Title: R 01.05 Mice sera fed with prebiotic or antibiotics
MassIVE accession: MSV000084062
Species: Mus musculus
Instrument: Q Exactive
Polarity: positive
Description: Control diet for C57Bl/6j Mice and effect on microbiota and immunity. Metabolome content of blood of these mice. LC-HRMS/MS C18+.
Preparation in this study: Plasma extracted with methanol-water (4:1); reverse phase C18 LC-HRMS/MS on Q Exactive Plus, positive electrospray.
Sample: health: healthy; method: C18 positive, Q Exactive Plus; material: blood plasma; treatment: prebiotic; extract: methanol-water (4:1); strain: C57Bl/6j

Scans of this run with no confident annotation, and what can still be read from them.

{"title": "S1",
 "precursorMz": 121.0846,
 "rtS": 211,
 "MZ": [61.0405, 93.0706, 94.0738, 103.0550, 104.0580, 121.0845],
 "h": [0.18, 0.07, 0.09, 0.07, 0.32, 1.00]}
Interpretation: Ion formula probably C8H10N+. The selected precursor is its M+1 isotope peak.

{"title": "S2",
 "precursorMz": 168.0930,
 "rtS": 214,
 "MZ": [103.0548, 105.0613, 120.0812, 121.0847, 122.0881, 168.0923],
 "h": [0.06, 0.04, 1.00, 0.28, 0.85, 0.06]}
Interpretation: Precursor loses CH2O2 to 122.0881. Low-mass fragments fit 103.0548 C8H7+.

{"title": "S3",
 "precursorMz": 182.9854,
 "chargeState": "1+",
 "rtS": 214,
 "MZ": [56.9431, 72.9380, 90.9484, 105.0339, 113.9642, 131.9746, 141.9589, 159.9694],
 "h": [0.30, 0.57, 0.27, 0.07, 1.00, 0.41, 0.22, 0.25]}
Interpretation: Likely inorganic or metal-containing ion.
